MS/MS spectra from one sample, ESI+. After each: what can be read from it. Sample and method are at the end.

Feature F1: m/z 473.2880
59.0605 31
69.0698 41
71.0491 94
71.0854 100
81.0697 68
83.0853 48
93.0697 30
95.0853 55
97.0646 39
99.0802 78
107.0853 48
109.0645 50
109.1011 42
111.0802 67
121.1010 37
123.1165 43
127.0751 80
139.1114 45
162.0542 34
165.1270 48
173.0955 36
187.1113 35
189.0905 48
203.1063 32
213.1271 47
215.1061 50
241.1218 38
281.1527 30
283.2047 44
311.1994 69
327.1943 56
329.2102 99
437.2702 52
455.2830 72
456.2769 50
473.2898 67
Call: Ion formula probably C28H41O6+. (p = 0.87). RT 303 s.
Peaks:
- m/z 69.0698 C5H9+
- m/z 71.0491 C4H7O+
- m/z 71.0854 C5H11+
- m/z 81.0697 C6H9+
- m/z 83.0853 C6H11+
- m/z 93.0697 C7H9+
- m/z 95.0853 C7H11+
- m/z 97.0646 C6H9O+
- m/z 99.0802 C6H11O+
- m/z 107.0853 C8H11+
- m/z 109.0645 C7H9O+
- m/z 109.1011 C8H13+
- m/z 111.0802 C7H11O+
- m/z 123.1165 C9H15+
- m/z 127.0751 C7H11O2+
- m/z 139.1114 C9H15O+
- m/z 165.1270 C11H17O+
- m/z 173.0955 C12H13O+
- m/z 187.1113 C13H15O+
- m/z 189.0905 C12H13O2+
- m/z 203.1063 C13H15O2+
- m/z 213.1271 C15H17O+
- m/z 215.1061 C14H15O2+
- m/z 241.1218 C16H17O2+
- m/z 281.1527 C19H21O2+
- m/z 283.2047 C20H27O+
- m/z 311.1994 C21H27O2+
- m/z 327.1943 C21H27O3+
- m/z 329.2102 C21H29O3+
- m/z 473.2898 C28H41O6+ (precursor)

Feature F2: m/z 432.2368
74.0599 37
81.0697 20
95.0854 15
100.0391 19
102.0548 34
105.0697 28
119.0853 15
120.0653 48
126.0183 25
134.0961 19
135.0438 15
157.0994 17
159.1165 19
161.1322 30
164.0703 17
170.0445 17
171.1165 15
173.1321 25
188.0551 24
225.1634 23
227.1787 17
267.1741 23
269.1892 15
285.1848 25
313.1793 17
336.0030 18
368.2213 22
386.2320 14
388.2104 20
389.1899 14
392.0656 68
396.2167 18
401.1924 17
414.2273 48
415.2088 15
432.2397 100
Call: The ion is C24H34NO6+. (p = 0.99). RT 302 s.
Peaks:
- m/z 74.0599 C3H8NO+
- m/z 81.0697 C6H9+
- m/z 95.0854 C7H11+
- m/z 100.0391 C4H6NO2+
- m/z 102.0548 C4H8NO2+
- m/z 105.0697 C8H9+
- m/z 119.0853 C9H11+
- m/z 120.0653 C4H10NO3+
- m/z 126.0183 C5H4NO3+
- m/z 134.0961 C9H12N+
- m/z 135.0438 C8H7O2+
- m/z 159.1165 C12H15+
- m/z 161.1322 C12H17+
- m/z 164.0703 C9H10NO2+
- m/z 170.0445 C7H8NO4+
- m/z 171.1165 C13H15+
- m/z 173.1321 C13H17+
- m/z 188.0551 C7H10NO5+
- m/z 225.1634 C17H21+
- m/z 227.1787 C17H23+
- m/z 267.1741 C19H23O+
- m/z 269.1892 C19H25O+
- m/z 285.1848 C19H25O2+
- m/z 313.1793 C20H25O3+
- m/z 368.2213 C23H30NO3+ loss of CH2O2 + H2O
- m/z 386.2320 C23H32NO4+ loss of CH2O2
- m/z 388.2104 C22H30NO5+ loss of C2H4O
- m/z 396.2167 C24H30NO4+ loss of 2 H2O
- m/z 414.2273 C24H32NO5+ loss of H2O
- m/z 432.2397 C24H34NO6+ (precursor)

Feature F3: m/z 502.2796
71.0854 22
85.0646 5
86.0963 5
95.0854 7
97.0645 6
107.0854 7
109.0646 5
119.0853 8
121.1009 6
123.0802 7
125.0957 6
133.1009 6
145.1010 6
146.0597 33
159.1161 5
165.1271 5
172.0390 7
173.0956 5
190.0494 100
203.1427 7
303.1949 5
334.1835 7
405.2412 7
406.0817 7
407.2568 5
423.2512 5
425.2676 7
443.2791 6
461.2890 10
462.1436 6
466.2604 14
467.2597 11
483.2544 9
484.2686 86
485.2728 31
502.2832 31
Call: C28H40NO7+; most likely C28H39NO7 as [M+H]+. No structure assigned. (p = 0.81). RT 285 s.
Peaks:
- m/z 71.0854 C5H11+
- m/z 85.0646 C5H9O+
- m/z 86.0963 C5H12N+
- m/z 95.0854 C7H11+
- m/z 97.0645 C6H9O+
- m/z 107.0854 C8H11+
- m/z 109.0646 C7H9O+
- m/z 119.0853 C9H11+
- m/z 123.0802 C8H11O+
- m/z 125.0957 C8H13O+
- m/z 133.1009 C10H13+
- m/z 145.1010 C11H13+
- m/z 146.0597 C9H8NO+
- m/z 159.1161 C12H15+
- m/z 165.1271 C11H17O+
- m/z 172.0390 C10H6NO2+
- m/z 173.0956 C12H13O+
- m/z 190.0494 C10H8NO3+
- m/z 203.1427 C14H19O+
- m/z 303.1949 C19H27O3+
- m/z 405.2412 C27H33O3+ loss of CH7NO4
- m/z 407.2568 C27H35O3+ loss of CH5NO4
- m/z 423.2512 C27H35O4+ loss of CH5NO3
- m/z 425.2676 C27H37O4+ loss of CH3NO3
- m/z 443.2791 C27H39O5+ loss of CHNO2
- m/z 484.2686 C28H38NO6+ loss of H2O
- m/z 502.2832 C28H40NO7+ (precursor)

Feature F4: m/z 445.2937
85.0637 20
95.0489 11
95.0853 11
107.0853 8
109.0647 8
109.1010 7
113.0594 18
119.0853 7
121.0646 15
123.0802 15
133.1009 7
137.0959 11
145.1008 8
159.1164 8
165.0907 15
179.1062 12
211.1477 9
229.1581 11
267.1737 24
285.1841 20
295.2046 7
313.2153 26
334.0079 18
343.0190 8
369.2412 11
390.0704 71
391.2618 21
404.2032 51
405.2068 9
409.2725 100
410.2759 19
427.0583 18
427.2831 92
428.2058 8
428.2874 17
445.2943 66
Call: C27H41O5+; most likely C27H40O5 as [M+H]+. No structure assigned. (p = 0.79). RT 293 s.
Peaks:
- m/z 85.0637 C5H9O+
- m/z 95.0489 C6H7O+
- m/z 95.0853 C7H11+
- m/z 107.0853 C8H11+
- m/z 109.0647 C7H9O+
- m/z 109.1010 C8H13+
- m/z 113.0594 C6H9O2+
- m/z 119.0853 C9H11+
- m/z 121.0646 C8H9O+
- m/z 123.0802 C8H11O+
- m/z 133.1009 C10H13+
- m/z 137.0959 C9H13O+
- m/z 145.1008 C11H13+
- m/z 159.1164 C12H15+
- m/z 165.0907 C10H13O2+
- m/z 179.1062 C11H15O2+
- m/z 211.1477 C16H19+
- m/z 229.1581 C16H21O+
- m/z 267.1737 C19H23O+
- m/z 285.1841 C19H25O2+
- m/z 295.2046 C21H27O+
- m/z 313.2153 C21H29O2+
- m/z 369.2412 C24H33O3+ loss of C3H8O2
- m/z 391.2618 C27H35O2+ loss of 3 H2O
- m/z 409.2725 C27H37O3+ loss of 2 H2O
- m/z 427.2831 C27H39O4+ loss of H2O
- m/z 445.2943 C27H41O5+ (precursor)

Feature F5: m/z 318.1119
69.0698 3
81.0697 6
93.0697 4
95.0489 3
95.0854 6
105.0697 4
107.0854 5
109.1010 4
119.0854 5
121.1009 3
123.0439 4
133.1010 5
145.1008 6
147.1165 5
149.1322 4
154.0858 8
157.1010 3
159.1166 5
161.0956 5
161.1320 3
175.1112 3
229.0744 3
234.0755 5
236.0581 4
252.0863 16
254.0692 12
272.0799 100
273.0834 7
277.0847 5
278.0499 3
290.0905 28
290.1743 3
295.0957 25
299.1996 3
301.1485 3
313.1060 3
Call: Fragments with one fitting formula: 154.0858 C8H12NO2+, 147.1165 C11H15+, 95.0854 C7H11+, 81.0697 C6H9+. Formula: undetermined. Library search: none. RT 310 s.

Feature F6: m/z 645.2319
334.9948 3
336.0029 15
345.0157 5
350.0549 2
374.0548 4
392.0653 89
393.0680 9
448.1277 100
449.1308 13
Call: Ion formula probably C33H39O13+. What was isolated is the M+2 isotope of that ion. RT 292 s.

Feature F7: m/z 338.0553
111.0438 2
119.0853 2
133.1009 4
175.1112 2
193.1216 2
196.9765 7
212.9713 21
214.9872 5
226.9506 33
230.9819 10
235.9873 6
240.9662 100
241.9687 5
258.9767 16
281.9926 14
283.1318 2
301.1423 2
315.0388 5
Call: Likely inorganic or metal-containing ion. (p = 0.80). RT 296 s.

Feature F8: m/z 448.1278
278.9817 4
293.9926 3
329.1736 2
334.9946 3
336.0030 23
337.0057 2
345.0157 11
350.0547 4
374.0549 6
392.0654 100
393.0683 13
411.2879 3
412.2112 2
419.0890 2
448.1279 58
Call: Likely metal adduct ion. (p = 0.50). RT 312 s.

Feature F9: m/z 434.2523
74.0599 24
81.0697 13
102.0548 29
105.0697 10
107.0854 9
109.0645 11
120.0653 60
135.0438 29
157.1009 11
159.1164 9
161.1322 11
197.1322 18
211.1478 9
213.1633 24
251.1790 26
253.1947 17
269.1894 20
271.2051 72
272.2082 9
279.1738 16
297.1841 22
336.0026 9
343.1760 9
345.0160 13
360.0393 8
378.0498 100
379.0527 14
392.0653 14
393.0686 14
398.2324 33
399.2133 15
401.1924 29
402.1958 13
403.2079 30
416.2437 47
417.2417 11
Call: C24H36NO6+; most likely C24H35NO6 as [M+H]+. No structure assigned. (p = 0.79). RT 299 s.
Peaks:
- m/z 74.0599 C3H8NO+
- m/z 81.0697 C6H9+
- m/z 102.0548 C4H8NO2+
- m/z 105.0697 C8H9+
- m/z 107.0854 C8H11+
- m/z 109.0645 C7H9O+
- m/z 120.0653 C4H10NO3+
- m/z 135.0438 C8H7O2+
- m/z 157.1009 C12H13+
- m/z 159.1164 C12H15+
- m/z 161.1322 C12H17+
- m/z 197.1322 C15H17+
- m/z 211.1478 C16H19+
- m/z 213.1633 C16H21+
- m/z 251.1790 C19H23+
- m/z 253.1947 C19H25+
- m/z 269.1894 C19H25O+
- m/z 271.2051 C19H27O+
- m/z 297.1841 C20H25O2+
- m/z 398.2324 C24H32NO4+ loss of 2 H2O

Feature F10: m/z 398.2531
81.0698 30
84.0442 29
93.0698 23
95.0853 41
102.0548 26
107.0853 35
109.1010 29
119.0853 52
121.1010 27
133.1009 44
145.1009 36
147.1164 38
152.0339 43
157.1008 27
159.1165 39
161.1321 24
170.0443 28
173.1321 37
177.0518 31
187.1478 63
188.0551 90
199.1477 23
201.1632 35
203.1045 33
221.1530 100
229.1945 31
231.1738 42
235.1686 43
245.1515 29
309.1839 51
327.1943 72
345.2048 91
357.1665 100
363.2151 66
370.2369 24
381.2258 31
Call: Ion formula probably C21H36NO6+. (p = 0.56). RT 289 s.
Peaks:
- m/z 81.0698 C6H9+
- m/z 84.0442 C4H6NO+
- m/z 93.0698 C7H9+
- m/z 95.0853 C7H11+
- m/z 102.0548 C4H8NO2+
- m/z 107.0853 C8H11+
- m/z 109.1010 C8H13+
- m/z 119.0853 C9H11+
- m/z 133.1009 C10H13+
- m/z 145.1009 C11H13+
- m/z 147.1164 C11H15+
- m/z 152.0339 C7H6NO3+
- m/z 157.1008 C12H13+
- m/z 159.1165 C12H15+
- m/z 161.1321 C12H17+
- m/z 170.0443 C7H8NO4+
- m/z 173.1321 C13H17+
- m/z 187.1478 C14H19+
- m/z 188.0551 C7H10NO5+
- m/z 199.1477 C15H19+
- m/z 201.1632 C15H21+
- m/z 221.1530 C14H21O2+
- m/z 229.1945 C17H25+
- m/z 231.1738 C16H23O+
- m/z 235.1686 C15H23O2+
- m/z 309.1839 C21H25O2+ loss of H11NO4
- m/z 327.1943 C21H27O3+ loss of H9NO3
- m/z 345.2048 C21H29O4+ loss of 2 H2O + NH3
- m/z 363.2151 C21H31O5+ loss of H2O + NH3
- m/z 381.2258 C21H33O6+ loss of NH3

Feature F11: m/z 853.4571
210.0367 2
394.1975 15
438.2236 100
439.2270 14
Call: Ion formula probably C48H66N2NaO10+. Another ion of the same compound would help confirm this. (p = 0.79). RT 303 s.
Peaks:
- m/z 394.1975 C22H29NNaO4+
- m/z 438.2236 C24H33NNaO5+

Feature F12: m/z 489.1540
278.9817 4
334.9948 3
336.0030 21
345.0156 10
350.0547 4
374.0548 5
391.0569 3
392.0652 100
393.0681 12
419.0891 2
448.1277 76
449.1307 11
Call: Formula: undetermined. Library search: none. RT 308 s.

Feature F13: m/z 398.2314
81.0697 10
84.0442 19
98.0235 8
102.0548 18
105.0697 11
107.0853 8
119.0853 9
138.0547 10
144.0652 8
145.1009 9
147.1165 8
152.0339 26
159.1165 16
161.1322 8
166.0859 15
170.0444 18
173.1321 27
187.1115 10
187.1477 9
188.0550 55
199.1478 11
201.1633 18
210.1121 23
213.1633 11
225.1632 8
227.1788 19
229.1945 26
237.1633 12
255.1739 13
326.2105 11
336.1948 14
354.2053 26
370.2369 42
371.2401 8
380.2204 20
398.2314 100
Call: C24H32NO4+; most likely C24H31NO4 as [M+H]+. No structure assigned. Likely class: Pyrrolines. (p = 0.90). RT 306 s.
Peaks:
- m/z 81.0697 C6H9+
- m/z 84.0442 C4H6NO+
- m/z 98.0235 C4H4NO2+
- m/z 102.0548 C4H8NO2+
- m/z 105.0697 C8H9+
- m/z 107.0853 C8H11+
- m/z 119.0853 C9H11+
- m/z 138.0547 C7H8NO2+
- m/z 144.0652 C6H10NO3+
- m/z 145.1009 C11H13+
- m/z 147.1165 C11H15+
- m/z 152.0339 C7H6NO3+
- m/z 159.1165 C12H15+
- m/z 161.1322 C12H17+
- m/z 166.0859 C9H12NO2+
- m/z 170.0444 C7H8NO4+
- m/z 173.1321 C13H17+
- m/z 187.1115 C13H15O+
- m/z 187.1477 C14H19+
- m/z 199.1478 C15H19+
- m/z 201.1633 C15H21+
- m/z 210.1121 C11H16NO3+
- m/z 213.1633 C16H21+
- m/z 225.1632 C17H21+
- m/z 227.1788 C17H23+
- m/z 229.1945 C17H25+
- m/z 237.1633 C18H21+
- m/z 255.1739 C18H23O+
- m/z 326.2105 C21H28NO2+ loss of C3H4O2
- m/z 336.1948 C22H26NO2+ loss of C2H6O2
- m/z 354.2053 C22H28NO3+ loss of C2H4O
- m/z 370.2369 C23H32NO3+ loss of CO
- m/z 380.2204 C24H30NO3+ loss of H2O
- m/z 398.2314 C24H32NO4+ (precursor)
Structure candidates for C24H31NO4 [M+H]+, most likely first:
- Altercrasin E, CC=CC1C=C2C=CC3CC(C)CCC3C2(C)C(=O)C12C(=O)NC(C(C)O)C2=O (0.15)
- CC=CC=CC1C=CC2CC(C)C=CC2C1(C)C(O)=C1C(=O)NC(C(C)O)C1=O (in silico) (0.10)
- none of these (0.75)

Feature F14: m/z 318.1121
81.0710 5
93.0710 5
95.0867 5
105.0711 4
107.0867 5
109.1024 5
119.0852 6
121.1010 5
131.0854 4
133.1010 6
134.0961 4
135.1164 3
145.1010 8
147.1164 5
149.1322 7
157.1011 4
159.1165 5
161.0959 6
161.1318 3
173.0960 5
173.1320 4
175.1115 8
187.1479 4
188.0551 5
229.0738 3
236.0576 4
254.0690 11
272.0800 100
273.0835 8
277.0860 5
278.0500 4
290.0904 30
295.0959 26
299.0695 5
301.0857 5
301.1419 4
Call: Fragments with one fitting formula: 133.1010 C10H13+, 119.0852 C9H11+. Formula: undetermined. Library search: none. RT 299 s.

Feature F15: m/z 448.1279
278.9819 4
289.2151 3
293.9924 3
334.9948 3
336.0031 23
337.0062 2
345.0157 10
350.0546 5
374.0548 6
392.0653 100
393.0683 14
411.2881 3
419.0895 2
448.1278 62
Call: Likely metal adduct ion. (p = 0.50). RT 291 s.

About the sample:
Sample origin: Alternaria
Acquired on: Q Exactive
Extract: ethyl acetate
Time: 3 weeks
Method: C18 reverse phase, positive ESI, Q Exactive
Material: fungal culture extract
Title: Chemical and Genetic Fungal Diversity
